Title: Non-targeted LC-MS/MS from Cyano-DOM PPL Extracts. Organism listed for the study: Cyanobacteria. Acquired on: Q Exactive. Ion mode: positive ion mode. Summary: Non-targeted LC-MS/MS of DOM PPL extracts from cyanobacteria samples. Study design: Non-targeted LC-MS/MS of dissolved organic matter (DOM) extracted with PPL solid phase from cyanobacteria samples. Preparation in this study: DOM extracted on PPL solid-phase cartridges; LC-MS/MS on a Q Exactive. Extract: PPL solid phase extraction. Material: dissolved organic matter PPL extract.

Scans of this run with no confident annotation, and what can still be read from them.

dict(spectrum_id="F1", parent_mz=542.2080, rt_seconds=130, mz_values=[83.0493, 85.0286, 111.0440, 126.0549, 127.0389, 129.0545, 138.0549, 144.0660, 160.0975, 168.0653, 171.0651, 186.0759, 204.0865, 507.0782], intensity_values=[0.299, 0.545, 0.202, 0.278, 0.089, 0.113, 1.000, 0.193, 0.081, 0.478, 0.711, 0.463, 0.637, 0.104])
Ion C21H36NO15+, likely [M+H]+ of C21H35NO15; structure open.
Fragment ions: 204.0865 C8H14NO5+; 186.0759 C8H12NO4+; 171.0651 C8H11O4+; 168.0653 C8H10NO3+; 160.0975 C7H14NO3+; 144.0660 C6H10NO3+; 138.0549 C7H8NO2+; 129.0545 C6H9O3+; 127.0389 C6H7O3+; 126.0549 C6H8NO2+; 111.0440 C6H7O2+; 85.0286 C4H5O2+; 83.0493 C5H7O+

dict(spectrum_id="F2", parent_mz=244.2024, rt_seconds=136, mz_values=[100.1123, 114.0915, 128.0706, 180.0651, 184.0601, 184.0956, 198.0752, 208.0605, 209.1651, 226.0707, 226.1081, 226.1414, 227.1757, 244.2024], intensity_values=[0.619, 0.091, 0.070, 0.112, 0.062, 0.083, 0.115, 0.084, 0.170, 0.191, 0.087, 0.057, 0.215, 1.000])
Ion C12H26N3O2+, likely [M+H]+ of C12H25N3O2; structure open.
Fragment ions: 244.2024 precursor; 227.1757 C12H23N2O2+ (loss of NH3); 209.1651 C12H21N2O+ (loss of H2O + NH3); 128.0706 C6H10NO2+ (loss of C6H16N2); 114.0915 C6H12NO+ (loss of C6H14N2O); 100.1123 C6H14N+ (loss of C6H12N2O2)

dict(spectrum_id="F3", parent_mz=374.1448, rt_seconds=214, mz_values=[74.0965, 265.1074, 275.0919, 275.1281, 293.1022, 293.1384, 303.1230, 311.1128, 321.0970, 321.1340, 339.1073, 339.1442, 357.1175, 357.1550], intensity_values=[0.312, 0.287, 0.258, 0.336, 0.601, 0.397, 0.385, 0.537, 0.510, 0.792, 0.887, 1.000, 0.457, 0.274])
Composition C16H24NO9+; not identified further.
Fragment ions: 357.1175 C16H21O9+ (loss of NH3); 339.1073 C16H19O8+ (loss of H2O + NH3); 321.0970 C16H17O7+ (loss of 2 H2O + NH3); 311.1128 C15H19O7+ (loss of CH5NO2); 293.1022 C15H17O6+ (loss of CH7NO3); 275.0919 C15H15O5+ (loss of CH9NO4); 265.1074 C14H17O5+ (loss of C2H7NO4)

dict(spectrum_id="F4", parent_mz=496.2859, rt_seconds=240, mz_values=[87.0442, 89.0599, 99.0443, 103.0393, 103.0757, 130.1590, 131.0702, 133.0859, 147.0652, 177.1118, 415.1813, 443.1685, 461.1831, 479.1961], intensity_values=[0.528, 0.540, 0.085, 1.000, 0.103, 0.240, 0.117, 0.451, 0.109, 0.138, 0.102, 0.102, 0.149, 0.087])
By mass alone: 130.1590 C8H20N+, 103.0757 C5H11O2+, 103.0393 C4H7O3+, 99.0443 C5H7O2+, 89.0599 C4H9O2+, 87.0442 C4H7O2+. No formula scored well. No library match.

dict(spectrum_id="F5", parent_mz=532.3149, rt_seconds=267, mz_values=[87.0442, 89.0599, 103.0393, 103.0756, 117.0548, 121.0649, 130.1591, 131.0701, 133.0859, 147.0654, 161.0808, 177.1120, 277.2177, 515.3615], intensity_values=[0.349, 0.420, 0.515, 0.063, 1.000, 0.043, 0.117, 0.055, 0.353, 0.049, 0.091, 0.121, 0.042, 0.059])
Ion formula probably C26H46NO10+. This spectrum alone may not be enough to confirm it.
Fragment ions: 277.2177 C18H29O2+; 177.1120 C8H17O4+; 161.0808 C7H13O4+; 147.0654 C6H11O4+; 133.0859 C6H13O3+; 131.0701 C6H11O3+; 121.0649 C8H9O+; 117.0548 C5H9O3+; 103.0756 C5H11O2+; 103.0393 C4H7O3+; 89.0599 C4H9O2+; 87.0442 C4H7O2+

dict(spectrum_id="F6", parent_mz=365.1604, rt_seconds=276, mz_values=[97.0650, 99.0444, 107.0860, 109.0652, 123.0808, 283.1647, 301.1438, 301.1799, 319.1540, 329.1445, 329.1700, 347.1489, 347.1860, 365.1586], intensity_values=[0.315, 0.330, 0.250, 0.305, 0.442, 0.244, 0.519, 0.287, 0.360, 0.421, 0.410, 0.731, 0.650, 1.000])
Ion C19H25O7+, likely [M+H]+ of C19H24O7; structure open.
Fragment ions: 365.1586 precursor; 347.1489 C19H23O6+ (loss of H2O); 319.1540 C18H23O5+ (loss of CH2O2); 301.1438 C18H21O4+ (loss of CH2O2 + H2O); 123.0808 C8H11O+; 109.0652 C7H9O+; 107.0860 C8H11+; 99.0444 C5H7O2+; 97.0650 C6H9O+
Ranked candidates for C19H24O7 [M+H]+: 6alpha-hydroxyeurycomalactone, CC1=CC(=O)C(O)C2(C)C1C(O)C(=O)C1(C)C3C(=O)OC(C3C)C(O)C12, p=7%; Neoabyssomicin A2, CC1CCC(=O)C2C(=O)OC34CC(C)C(C)(OC3=O)C(O)C4C2CC1=O, p=3%; not listed, p=90%

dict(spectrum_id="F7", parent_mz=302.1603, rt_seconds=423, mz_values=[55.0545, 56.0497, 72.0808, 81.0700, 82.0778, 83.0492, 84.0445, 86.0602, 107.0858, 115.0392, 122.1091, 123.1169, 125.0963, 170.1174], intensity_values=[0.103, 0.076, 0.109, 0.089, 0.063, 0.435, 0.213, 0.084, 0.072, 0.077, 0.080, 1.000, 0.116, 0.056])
Ion formula probably C14H24NO6+.
Fragment ions: 170.1174 C9H16NO2+ (loss of C5H8O4); 125.0963 C8H13O+ (loss of C6H11NO5); 123.1169 C9H15+ (loss of C5H9NO6); 115.0392 C5H7O3+ (loss of C9H17NO3); 107.0858 C8H11+ (loss of C6H13NO6); 86.0602 C4H8NO+; 84.0445 C4H6NO+; 83.0492 C5H7O+; 81.0700 C6H9+; 72.0808 C4H10N+; 56.0497 C3H6N+; 55.0545 C4H7+
